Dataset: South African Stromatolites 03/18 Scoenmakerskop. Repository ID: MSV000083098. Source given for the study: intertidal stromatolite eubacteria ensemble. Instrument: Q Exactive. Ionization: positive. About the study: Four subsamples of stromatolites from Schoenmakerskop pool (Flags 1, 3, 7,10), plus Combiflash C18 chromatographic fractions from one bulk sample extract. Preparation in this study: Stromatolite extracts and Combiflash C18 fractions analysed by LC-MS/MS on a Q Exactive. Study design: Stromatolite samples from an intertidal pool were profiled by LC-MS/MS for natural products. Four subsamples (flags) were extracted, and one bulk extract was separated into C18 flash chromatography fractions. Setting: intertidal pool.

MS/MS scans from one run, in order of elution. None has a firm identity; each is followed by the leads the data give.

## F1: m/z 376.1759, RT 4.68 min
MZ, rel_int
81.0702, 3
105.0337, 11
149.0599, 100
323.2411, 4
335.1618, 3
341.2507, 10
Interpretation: [M+NH4]+ of C20H22O6, probably Triethylene glycol dibenzoate, O=C(OCCOCCOCCOC(=O)c1ccccc1)c1ccccc1. Class: Benzene and substituted derivatives. (p = 0.81).
Annotated peaks: m/z 149.0599 C9H9O2+; m/z 105.0337 C7H5O+ benzoyl
Candidates for C20H22O6 [M+NH4]+, with the chance of each: Triethylene glycol dibenzoate, O=C(OCCOCCOCCOC(=O)c1ccccc1)c1ccccc1, p=0.81; something else, p=0.19

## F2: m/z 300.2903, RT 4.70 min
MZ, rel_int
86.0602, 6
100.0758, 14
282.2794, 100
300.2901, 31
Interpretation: A weak lead: SPB 18:1;O2, C18H37NO2, [M+H]+. (p = 0.59).
Annotated peaks: m/z 300.2901 C18H38NO2+ precursor; m/z 282.2794 C18H36NO+ (H2O lost); m/z 100.0758 C5H10NO+; m/z 86.0602 C4H8NO+

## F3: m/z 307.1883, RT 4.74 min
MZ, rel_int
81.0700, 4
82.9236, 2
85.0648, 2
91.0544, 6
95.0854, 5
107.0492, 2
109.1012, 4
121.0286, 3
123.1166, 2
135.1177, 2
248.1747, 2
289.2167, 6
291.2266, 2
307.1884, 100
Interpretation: Small ions: 135.1177 C10H15+, 123.1166 C9H15+, 109.1012 C8H13+, 107.0492 C7H7O+, 95.0854 C7H11+, 91.0544 C7H7+, 85.0648 C5H9O+, 81.0700 C6H9+.

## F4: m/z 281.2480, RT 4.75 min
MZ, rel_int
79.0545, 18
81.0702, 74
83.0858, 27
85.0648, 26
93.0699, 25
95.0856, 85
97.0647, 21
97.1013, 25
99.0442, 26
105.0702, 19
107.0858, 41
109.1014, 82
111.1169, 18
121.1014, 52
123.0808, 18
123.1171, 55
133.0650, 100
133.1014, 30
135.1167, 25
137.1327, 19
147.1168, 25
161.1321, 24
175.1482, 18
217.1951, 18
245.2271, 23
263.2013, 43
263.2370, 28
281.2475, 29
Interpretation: Ion formula C18H33O2+; adduct and structure open. Class: Fatty Acyls. (p = 1.00).
Annotated peaks: m/z 281.2475 C18H33O2+ precursor; m/z 263.2370 C18H31O+ (H2O lost); m/z 245.2271 C18H29+ (2 H2O lost); m/z 217.1951 C16H25+ (C2H8O2 lost); m/z 147.1168 C11H15+ (C7H18O2 lost); m/z 137.1327 C10H17+ (C8H16O2 lost); m/z 135.1167 C10H15+ (C8H18O2 lost); m/z 133.1014 C10H13+ (C8H20O2 lost); m/z 123.1171 C9H15+ (C9H18O2 lost); m/z 123.0808 C8H11O+ (C10H22O lost); m/z 121.1014 C9H13+ (C9H20O2 lost); m/z 111.1169 C8H15+ (C10H18O2 lost); m/z 109.1014 C8H13+ (C10H20O2 lost); m/z 107.0858 C8H11+ (C10H22O2 lost); m/z 105.0702 C8H9+ (C10H24O2 lost); m/z 99.0442 C5H7O2+ (C13H26 lost); m/z 97.1013 C7H13+ (C11H20O2 lost); m/z 97.0647 C6H9O+ (C12H24O lost); m/z 95.0856 C7H11+ (C11H22O2 lost); m/z 93.0699 C7H9+ (C11H24O2 lost); m/z 85.0648 C5H9O+ (C13H24O lost); m/z 83.0858 C6H11+ (C12H22O2 lost); m/z 81.0702 C6H9+; m/z 79.0545 C6H7+

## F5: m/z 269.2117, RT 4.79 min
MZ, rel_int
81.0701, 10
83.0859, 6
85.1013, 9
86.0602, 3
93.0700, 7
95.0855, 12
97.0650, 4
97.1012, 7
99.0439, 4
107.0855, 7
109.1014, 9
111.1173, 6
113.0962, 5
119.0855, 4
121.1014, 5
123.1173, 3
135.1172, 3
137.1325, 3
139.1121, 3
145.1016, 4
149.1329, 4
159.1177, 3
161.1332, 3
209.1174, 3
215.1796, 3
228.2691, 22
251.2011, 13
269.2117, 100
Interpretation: Best ion formula, uncertain: C16H29O3+. (p = 0.88).
Annotated peaks: m/z 269.2117 C16H29O3+ precursor; m/z 251.2011 C16H27O2+ (H2O lost); m/z 215.1796 C16H23+ (3 H2O lost); m/z 149.1329 C11H17+ (C5H12O3 lost); m/z 145.1016 C11H13+ (C5H16O3 lost); m/z 139.1121 C9H15O+ (C7H14O2 lost); m/z 137.1325 C10H17+ (C6H12O3 lost); m/z 135.1172 C10H15+ (C6H14O3 lost); m/z 123.1173 C9H15+ (C7H14O3 lost); m/z 121.1014 C9H13+ (C7H16O3 lost); m/z 119.0855 C9H11+ (C7H18O3 lost); m/z 113.0962 C7H13O+ (C9H16O2 lost); m/z 111.1173 C8H15+ (C8H14O3 lost); m/z 109.1014 C8H13+ (C8H16O3 lost); m/z 107.0855 C8H11+ (C8H18O3 lost); m/z 99.0439 C5H7O2+ (C11H22O lost); m/z 97.1012 C7H13+ (C9H16O3 lost); m/z 97.0650 C6H9O+ (C10H20O2 lost); m/z 95.0855 C7H11+ (C9H18O3 lost); m/z 93.0700 C7H9+ (C9H20O3 lost); m/z 85.1013 C6H13+ (C10H16O3 lost); m/z 83.0859 C6H11+ (C10H18O3 lost); m/z 81.0701 C6H9+ (C10H20O3 lost)

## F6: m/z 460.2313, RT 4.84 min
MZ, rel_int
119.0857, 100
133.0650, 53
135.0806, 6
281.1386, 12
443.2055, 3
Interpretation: Best ion formula, uncertain: C23H35NNaO7+. Another ion of the same compound would help confirm this. (p = 0.85).
Annotated peaks: m/z 281.1386 C15H21O5+ (C8H14NNaO2 lost); m/z 135.0806 C9H11O+; m/z 133.0650 C9H9O+; m/z 119.0857 C9H11+

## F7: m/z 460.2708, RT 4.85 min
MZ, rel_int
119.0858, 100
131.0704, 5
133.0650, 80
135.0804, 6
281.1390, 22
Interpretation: Best ion formula, uncertain: C26H38NO6+. (p = 0.84).
Annotated peaks: m/z 281.1390 C15H21O5+ (C11H17NO lost); m/z 135.0804 C9H11O+; m/z 133.0650 C9H9O+; m/z 131.0704 C6H11O3+; m/z 119.0858 C9H11+

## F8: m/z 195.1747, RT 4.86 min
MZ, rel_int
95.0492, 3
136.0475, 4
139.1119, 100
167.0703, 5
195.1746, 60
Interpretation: C13H23O+; most likely C13H22O as [M+H]+. No structure assigned. (p = 0.88).
Annotated peaks: m/z 195.1746 C13H23O+ precursor; m/z 139.1119 C9H15O+ (C4H8 lost)

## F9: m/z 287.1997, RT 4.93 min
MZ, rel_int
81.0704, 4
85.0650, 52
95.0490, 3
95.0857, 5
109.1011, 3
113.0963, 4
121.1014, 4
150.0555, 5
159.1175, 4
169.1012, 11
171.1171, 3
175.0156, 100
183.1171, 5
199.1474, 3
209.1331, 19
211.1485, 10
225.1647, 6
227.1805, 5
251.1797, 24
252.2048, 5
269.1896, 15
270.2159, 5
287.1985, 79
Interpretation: Losses from the precursor: H2O to 269.1896, 2 H2O to 251.1797. Small ions: 169.1012 C13H13+, 85.0650 C5H9O+.

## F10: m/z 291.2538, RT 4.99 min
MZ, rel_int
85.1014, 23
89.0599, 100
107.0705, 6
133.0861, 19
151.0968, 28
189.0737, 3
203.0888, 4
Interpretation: [M+H]+ of C16H34O4; a weak lead is 2-[2-(2-decoxyethoxy)ethoxy]ethanol, CCCCCCCCCCOCCOCCOCCO or something close to it. Class: Organooxygen compounds. (p = 0.54).
Annotated peaks: m/z 151.0968 C6H15O4+ (C10H20 lost); m/z 107.0705 C4H11O3+ (C12H24O lost); m/z 85.1014 C6H13+
Candidates for C16H34O4 [M+H]+, with the chance of each: 2-[2-(2-decoxyethoxy)ethoxy]ethanol, CCCCCCCCCCOCCOCCOCCO, p=0.54; 2-[2-[2-(8-methylnonoxy)ethoxy]ethoxy]ethanol, CC(C)CCCCCCCOCCOCCOCCO, p=0.07; 2-[2-[2-(3-methylnonoxy)ethoxy]ethoxy]ethanol, CCCCCCC(C)CCOCCOCCOCCO, p=0.03; 2-[2-[2-(7-methylnonoxy)ethoxy]ethoxy]ethanol, CCC(C)CCCCCCOCCOCCOCCO, p=0.03; something else, p=0.33

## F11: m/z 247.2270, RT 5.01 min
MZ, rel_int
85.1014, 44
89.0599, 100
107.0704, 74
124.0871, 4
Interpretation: [M+H]+ of C14H30O3; a weak lead is 2-(2-decoxyethoxy)ethanol, CCCCCCCCCCOCCOCCO or something close to it. Class: Organooxygen compounds. (p = 0.61).
Annotated peaks: m/z 107.0704 C4H11O3+ (C10H20 lost); m/z 85.1014 C6H13+ (C8H18O3 lost)
Candidates for C14H30O3 [M+H]+, with the chance of each: 2-(2-decoxyethoxy)ethanol, CCCCCCCCCCOCCOCCO, p=0.61; 2-[2-(8-methylnonoxy)ethoxy]ethanol, CC(C)CCCCCCCOCCOCCO, p=0.05; something else, p=0.34

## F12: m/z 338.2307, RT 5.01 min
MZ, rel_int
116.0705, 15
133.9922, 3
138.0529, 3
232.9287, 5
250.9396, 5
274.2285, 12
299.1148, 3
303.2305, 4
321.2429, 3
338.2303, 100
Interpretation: Best ion formula, uncertain: C17H33NNaO4+. Another ion of the same compound would help confirm this.

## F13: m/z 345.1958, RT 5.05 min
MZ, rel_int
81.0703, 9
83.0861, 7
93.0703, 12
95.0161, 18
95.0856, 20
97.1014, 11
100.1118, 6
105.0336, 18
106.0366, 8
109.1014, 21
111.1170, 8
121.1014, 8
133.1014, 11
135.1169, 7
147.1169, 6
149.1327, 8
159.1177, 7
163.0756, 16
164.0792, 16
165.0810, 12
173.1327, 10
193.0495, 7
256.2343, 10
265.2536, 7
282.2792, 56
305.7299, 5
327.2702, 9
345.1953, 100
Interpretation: Small ions: 173.1327 C13H17+, 159.1177 C12H15+, 149.1327 C11H17+, 147.1169 C11H15+, 135.1169 C10H15+, 133.1014 C10H13+, 121.1014 C9H13+, 111.1170 C8H15+, 109.1014 C8H13+, 100.1118 C6H14N+, 97.1014 C7H13+, 95.0856 C7H11+, 93.0703 C7H9+, 83.0861 C6H11+, 81.0703 C6H9+.

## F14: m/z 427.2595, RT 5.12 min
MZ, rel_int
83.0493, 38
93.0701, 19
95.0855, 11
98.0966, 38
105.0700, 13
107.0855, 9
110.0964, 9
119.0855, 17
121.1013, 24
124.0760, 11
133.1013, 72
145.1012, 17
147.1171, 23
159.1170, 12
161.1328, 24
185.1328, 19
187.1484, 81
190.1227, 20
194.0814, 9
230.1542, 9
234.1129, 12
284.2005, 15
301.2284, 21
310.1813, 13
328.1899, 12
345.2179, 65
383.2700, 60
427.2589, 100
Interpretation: C25H35N2O4+; most likely C25H34N2O4 as [M+H]+. No structure assigned. (p = 0.78).
Annotated peaks: m/z 427.2589 C25H35N2O4+ precursor; m/z 383.2700 C24H35N2O2+ (CO2 lost); m/z 345.2179 C20H29N2O3+ (C5H6O lost); m/z 328.1899 C20H26NO3+ (C5H9NO lost); m/z 310.1813 C20H24NO2+ (C5H11NO2 lost); m/z 301.2284 C19H29N2O+ (C6H6O3 lost); m/z 284.2005 C19H26NO+ (C6H9NO3 lost); m/z 234.1129 C13H16NO3+ (C12H19NO lost); m/z 230.1542 C15H20NO+ (C10H15NO3 lost); m/z 194.0814 C10H12NO3+; m/z 190.1227 C12H16NO+; m/z 187.1484 C14H19+; m/z 185.1328 C14H17+; m/z 161.1328 C12H17+; m/z 159.1170 C12H15+; m/z 147.1171 C11H15+; m/z 145.1012 C11H13+; m/z 133.1013 C10H13+; m/z 124.0760 C7H10NO+; m/z 121.1013 C9H13+; m/z 119.0855 C9H11+; m/z 110.0964 C7H12N+; m/z 107.0855 C8H11+; m/z 105.0700 C8H9+; m/z 98.0966 C6H12N+; m/z 95.0855 C7H11+; m/z 93.0701 C7H9+; m/z 83.0493 C5H7O+

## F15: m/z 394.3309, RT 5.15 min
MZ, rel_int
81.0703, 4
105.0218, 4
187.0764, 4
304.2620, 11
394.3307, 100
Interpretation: Best ion formula, uncertain: C22H45NNaO3+. Another ion of the same compound would help confirm this. (p = 0.81).
Annotated peaks: m/z 394.3307 C22H45NNaO3+ precursor; m/z 304.2620 C18H35NNaO+ (C4H10O2 lost); m/z 81.0703 C6H9+

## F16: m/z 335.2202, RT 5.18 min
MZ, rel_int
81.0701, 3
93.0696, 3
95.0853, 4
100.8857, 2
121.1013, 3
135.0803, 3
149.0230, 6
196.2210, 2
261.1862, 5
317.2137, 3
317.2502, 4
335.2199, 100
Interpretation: Best ion formula, uncertain: C18H32NaO4+. (p = 0.54).
Annotated peaks: m/z 335.2199 C18H32NaO4+ precursor; m/z 261.1862 C17H25O2+ (CH7NaO2 lost); m/z 135.0803 C9H11O+; m/z 121.1013 C9H13+; m/z 95.0853 C7H11+; m/z 93.0696 C7H9+; m/z 81.0701 C6H9+

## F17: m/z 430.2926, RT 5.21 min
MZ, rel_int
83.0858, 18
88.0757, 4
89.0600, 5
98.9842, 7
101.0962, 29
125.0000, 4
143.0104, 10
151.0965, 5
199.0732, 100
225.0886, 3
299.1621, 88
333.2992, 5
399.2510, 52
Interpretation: Best ion formula, uncertain: C19H45NO7P+. (p = 0.61).
Annotated peaks: m/z 399.2510 C18H40O7P+ (CH5N lost); m/z 333.2992 C19H41O4+ (H4NO3P lost); m/z 299.1621 C12H28O6P+ (C7H17NO lost); m/z 199.0732 C6H16O5P+; m/z 151.0965 C6H15O4+; m/z 143.0104 C2H8O5P+; m/z 101.0962 C6H13O+; m/z 98.9842 H4O4P+; m/z 89.0600 C4H9O2+; m/z 83.0858 C6H11+

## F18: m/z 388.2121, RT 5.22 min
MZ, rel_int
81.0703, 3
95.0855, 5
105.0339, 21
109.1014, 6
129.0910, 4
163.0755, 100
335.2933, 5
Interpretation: Best ion formula, uncertain: C22H30NO5+. (p = 0.74).
Annotated peaks: m/z 163.0755 C10H11O2+; m/z 109.1014 C8H13+; m/z 105.0339 C7H5O+; m/z 95.0855 C7H11+

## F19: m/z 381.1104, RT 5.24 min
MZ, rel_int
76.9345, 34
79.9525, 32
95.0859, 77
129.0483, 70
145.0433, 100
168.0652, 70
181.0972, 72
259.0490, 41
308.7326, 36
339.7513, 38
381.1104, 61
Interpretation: Best ion formula, uncertain: C20H22KO5+. Another ion of the same compound would help confirm this.
